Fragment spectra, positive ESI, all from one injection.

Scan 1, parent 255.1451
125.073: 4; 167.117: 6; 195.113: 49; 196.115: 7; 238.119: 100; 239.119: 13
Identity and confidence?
Best ion formula, uncertain: C11H19N4O3+. This scan alone may not settle the call. Retention 111 s.
Peaks:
- m/z 238.119 C11H16N3O3+ (NH3 lost)
- m/z 195.113 C10H15N2O2+ (CH4N2O lost)
- m/z 167.117 C9H15N2O+ (C2H4N2O2 lost)

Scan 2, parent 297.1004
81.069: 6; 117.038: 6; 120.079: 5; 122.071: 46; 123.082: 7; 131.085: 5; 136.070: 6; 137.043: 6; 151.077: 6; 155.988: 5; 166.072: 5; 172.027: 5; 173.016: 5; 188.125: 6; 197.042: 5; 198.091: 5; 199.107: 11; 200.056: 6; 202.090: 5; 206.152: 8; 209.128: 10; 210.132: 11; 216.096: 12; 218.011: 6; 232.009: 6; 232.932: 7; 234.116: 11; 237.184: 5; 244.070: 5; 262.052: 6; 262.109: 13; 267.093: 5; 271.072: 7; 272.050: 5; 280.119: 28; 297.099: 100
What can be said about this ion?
Mass differences fit C6H12O6 to 117.038. Small ions: 131.085 C10H11+, 122.071 C6H8N3+. No formula scored well. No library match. Retention 66 s.

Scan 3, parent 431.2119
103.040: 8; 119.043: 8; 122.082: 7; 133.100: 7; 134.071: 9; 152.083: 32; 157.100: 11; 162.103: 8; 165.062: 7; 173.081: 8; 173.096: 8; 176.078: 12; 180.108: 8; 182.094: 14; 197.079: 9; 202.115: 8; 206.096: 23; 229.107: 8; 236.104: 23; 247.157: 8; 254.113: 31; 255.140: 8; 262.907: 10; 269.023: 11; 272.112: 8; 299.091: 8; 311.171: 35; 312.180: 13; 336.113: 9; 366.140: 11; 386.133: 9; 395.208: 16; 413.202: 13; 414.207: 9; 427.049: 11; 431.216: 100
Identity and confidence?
Mass differences fit H2O to 413.202. Small ions: 162.103 C9H12N3+, 122.082 C4H12NO3+. No formula scored well. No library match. Retention 111 s.

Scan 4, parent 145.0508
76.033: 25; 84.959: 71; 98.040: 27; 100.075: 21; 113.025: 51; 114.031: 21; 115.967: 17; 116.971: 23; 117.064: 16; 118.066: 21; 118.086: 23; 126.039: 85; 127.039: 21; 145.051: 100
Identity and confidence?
Mass differences fit CH4O to 113.025. No formula scored well. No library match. Retention 55 s.

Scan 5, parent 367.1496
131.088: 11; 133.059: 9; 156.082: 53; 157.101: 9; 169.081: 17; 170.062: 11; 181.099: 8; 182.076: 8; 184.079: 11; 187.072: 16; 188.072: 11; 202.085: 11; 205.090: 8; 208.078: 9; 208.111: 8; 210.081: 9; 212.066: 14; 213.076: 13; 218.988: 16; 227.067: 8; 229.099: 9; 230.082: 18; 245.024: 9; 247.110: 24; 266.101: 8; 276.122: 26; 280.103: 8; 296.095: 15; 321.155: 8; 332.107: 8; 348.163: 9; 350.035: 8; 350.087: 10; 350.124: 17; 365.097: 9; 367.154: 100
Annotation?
Mass differences fit NH3 to 350.124. Small ions: 157.101 C12H13+. No formula scored well. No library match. Retention 119 s.

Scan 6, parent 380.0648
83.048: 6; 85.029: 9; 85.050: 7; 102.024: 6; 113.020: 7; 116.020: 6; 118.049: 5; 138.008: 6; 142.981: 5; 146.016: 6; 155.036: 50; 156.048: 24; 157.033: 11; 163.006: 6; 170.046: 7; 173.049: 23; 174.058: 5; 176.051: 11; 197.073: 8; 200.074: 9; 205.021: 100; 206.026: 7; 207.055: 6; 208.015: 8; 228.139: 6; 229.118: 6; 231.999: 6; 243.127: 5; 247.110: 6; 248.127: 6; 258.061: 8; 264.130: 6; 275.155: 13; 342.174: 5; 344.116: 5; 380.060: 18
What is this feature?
No formula scored well. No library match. Retention 109 s.

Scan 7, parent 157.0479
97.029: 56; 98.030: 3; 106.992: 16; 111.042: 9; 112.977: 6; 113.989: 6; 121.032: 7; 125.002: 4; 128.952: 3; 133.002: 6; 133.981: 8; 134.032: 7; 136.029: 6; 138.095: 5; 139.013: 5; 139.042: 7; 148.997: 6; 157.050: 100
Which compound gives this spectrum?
Mass differences fit CH2O2 to 111.042. Small ions: 97.029 C5H5O2+. No formula scored well. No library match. Retention 71 s.

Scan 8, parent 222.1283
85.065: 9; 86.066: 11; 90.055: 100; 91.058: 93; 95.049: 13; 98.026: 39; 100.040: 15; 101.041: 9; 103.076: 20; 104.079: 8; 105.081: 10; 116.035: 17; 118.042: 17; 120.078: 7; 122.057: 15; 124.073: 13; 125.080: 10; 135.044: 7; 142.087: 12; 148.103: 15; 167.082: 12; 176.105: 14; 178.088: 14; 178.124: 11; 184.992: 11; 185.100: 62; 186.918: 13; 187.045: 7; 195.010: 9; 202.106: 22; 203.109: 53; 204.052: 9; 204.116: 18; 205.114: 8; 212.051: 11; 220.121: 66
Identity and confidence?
Small ions: 103.076 C5H11O2+, 90.055 C3H8NO2+, 85.065 C5H9O+. No formula scored well. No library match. Retention 108 s.

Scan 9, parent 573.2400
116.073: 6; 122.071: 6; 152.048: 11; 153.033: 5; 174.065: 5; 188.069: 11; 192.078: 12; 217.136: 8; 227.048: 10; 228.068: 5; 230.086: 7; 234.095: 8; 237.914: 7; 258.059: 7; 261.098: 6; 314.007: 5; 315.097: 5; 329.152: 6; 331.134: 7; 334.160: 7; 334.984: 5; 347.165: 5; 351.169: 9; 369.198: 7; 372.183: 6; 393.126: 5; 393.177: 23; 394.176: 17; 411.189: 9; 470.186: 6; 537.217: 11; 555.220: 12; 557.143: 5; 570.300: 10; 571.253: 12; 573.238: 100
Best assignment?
Mass differences fit C6H12O6 to 393.177. Small ions: 122.071 C6H8N3+. No formula scored well. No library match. Retention 126 s.

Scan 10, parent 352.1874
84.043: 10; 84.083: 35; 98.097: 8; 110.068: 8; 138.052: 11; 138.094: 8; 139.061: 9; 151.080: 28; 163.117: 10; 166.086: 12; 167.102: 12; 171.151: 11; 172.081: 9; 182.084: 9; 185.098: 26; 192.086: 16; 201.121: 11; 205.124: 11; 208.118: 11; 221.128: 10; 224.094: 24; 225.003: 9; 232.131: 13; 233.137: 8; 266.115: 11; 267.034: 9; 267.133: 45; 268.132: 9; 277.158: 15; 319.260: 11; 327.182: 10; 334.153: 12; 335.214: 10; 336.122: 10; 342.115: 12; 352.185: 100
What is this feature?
Small ions: 139.061 C5H7N4O+, 98.097 C6H12N+. No formula scored well. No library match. Retention 118 s.

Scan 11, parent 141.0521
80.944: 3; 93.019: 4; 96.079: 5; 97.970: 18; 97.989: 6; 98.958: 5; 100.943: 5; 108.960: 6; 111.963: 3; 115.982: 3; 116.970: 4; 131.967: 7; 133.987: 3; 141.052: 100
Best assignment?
Best ion formula, uncertain: C5H10NaO3+. Another ion of the same compound would help confirm this. Retention 42 s.

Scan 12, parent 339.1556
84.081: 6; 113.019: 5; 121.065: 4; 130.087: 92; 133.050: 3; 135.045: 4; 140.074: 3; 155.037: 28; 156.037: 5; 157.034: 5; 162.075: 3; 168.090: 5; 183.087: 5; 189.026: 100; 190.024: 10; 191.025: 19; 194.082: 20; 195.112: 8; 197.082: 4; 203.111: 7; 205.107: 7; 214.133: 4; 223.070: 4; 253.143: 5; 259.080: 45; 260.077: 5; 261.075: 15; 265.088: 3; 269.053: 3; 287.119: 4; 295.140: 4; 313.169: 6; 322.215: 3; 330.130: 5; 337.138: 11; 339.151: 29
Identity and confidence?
The ion is C16H23N2O6+. This scan alone may not settle the call. Retention 121 s.

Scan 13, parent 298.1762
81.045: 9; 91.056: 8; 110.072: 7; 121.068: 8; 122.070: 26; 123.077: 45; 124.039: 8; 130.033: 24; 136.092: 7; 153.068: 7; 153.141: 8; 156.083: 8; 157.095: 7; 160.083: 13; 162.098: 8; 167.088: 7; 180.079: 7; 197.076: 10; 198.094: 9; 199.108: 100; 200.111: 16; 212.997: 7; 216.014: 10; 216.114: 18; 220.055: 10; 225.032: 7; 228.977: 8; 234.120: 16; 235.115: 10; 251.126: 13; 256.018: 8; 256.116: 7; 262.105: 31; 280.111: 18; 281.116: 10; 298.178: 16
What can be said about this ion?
Best ion formula, uncertain: C14H24N3O4+. Another ion of the same compound would help confirm this. Retention 77 s.
Peaks:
- m/z 298.178 precursor
- m/z 251.126 C12H17N3O3+•
- m/z 216.114 C12H14N3O+ (C2H10O3 lost)
- m/z 199.108 C9H15N2O3+ (C5H9NO lost)
- m/z 124.039 C6H6NO2+
- m/z 123.077 C3H11N2O3+
- m/z 110.072 C5H8N3+
- m/z 81.045 C4H5N2+

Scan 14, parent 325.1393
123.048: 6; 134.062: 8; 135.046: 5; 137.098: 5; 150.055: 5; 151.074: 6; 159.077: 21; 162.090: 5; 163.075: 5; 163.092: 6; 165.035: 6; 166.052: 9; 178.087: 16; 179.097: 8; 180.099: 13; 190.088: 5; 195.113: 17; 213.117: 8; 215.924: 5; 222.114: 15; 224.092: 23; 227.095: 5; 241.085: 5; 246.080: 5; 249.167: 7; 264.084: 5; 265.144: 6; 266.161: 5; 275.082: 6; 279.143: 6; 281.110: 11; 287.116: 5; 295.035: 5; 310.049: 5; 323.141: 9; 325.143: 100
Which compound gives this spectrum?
Small ions: 159.077 C6H11N2O3+. Ranked ion formulas (unconfirmed): C15H21N2O6+ (36% of fragment height). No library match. Retention 127 s.

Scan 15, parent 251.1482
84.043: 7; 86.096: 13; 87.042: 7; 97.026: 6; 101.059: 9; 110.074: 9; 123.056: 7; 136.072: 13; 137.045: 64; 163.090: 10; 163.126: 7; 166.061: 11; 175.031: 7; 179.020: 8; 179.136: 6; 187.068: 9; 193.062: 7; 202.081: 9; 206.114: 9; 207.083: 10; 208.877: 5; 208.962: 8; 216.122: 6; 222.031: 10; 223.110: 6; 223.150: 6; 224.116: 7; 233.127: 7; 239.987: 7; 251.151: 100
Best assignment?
Small ions: 166.061 C7H8N3O2+, 101.059 C5H9O2+, 86.096 C5H12N+. Often a marker: 86.096 (leucine or isoleucine immonium); isomers are possible. No formula scored well. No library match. Retention 50 s.

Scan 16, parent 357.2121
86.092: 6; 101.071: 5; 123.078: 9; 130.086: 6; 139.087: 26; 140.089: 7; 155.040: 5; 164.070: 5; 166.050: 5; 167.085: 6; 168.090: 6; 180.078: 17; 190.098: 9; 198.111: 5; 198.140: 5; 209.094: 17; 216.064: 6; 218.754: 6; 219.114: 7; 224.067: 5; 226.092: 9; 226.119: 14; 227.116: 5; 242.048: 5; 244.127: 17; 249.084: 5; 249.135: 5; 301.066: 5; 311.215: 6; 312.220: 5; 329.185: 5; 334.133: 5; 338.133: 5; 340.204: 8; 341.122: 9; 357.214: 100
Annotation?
Small ions: 139.087 C7H11N2O+, 130.086 C6H12NO2+, 101.071 C4H9N2O+. No formula scored well. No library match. Retention 129 s.

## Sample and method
Organism: Homo sapiens
Instrument: maXis impact HD
Preparation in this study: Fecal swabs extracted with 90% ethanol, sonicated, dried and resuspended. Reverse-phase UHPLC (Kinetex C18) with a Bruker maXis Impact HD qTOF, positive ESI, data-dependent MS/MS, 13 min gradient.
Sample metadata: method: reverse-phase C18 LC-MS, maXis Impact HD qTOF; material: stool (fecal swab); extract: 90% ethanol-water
Dataset: American Gut Phase 1 - Metabolomics
Accession: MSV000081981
